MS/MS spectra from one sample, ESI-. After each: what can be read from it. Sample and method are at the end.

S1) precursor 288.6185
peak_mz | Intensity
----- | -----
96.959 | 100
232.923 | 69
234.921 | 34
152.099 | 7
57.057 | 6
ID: Likely inorganic or metal-containing ion. It comes off at 6.5 min. CE 30.

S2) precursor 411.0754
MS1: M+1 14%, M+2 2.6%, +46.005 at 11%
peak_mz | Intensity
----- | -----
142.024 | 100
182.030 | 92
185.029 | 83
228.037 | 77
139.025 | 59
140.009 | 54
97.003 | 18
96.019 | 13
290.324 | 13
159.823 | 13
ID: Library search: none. Ranked ion formulas (unconfirmed): C15H15N4O10- 0.10. It comes off at 6.7 min. CE 30.

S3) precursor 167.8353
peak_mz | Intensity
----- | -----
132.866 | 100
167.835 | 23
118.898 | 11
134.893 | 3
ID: Likely inorganic or metal-containing ion. It comes off at 6.8 min. CE 30.

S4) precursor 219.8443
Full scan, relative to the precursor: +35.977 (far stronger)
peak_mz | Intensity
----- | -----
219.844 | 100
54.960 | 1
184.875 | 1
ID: Likely inorganic or metal-containing ion. This scan alone may not settle the call. It comes off at 6.9 min. CE 30.

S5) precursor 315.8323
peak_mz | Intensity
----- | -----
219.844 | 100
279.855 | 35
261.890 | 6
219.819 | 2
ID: Likely inorganic or metal-containing ion. It comes off at 6.8 min. CE 30.

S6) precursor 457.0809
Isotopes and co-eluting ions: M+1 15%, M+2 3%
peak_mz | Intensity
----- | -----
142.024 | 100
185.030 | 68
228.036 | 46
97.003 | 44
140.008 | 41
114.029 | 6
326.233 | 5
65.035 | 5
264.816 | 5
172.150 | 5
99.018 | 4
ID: Best ion formula, uncertain: C12H13N10O10-. It comes off at 6.6 min. CE 30.

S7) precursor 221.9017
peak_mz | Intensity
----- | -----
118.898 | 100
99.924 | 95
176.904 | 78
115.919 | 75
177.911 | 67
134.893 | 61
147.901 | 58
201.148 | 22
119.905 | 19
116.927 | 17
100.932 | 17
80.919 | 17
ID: Likely inorganic or metal-containing ion. It comes off at 6.9 min. CE 30.

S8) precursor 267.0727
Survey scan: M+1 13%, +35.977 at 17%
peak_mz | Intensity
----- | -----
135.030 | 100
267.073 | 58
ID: Best ion formula, uncertain: C10H11N4O5-. It comes off at 6.4 min. CE 30.
Chance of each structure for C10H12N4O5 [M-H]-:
14% Inosine, O=c1nc[nH]c2c1ncn2C1OC(CO)C(O)C1O
8% Allopurinol riboside, OCC1OC(n2ncc3c(O)ncnc32)C(O)C1O
78% none of these

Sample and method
Source: Homo sapiens
Instrument: Thermo Q Exactive Plus Orbitrap
Time: time point 19
Method: HILIC, negative mode
Material: jejunum lumen supernatant
Run details: factor: Time point 19
Title: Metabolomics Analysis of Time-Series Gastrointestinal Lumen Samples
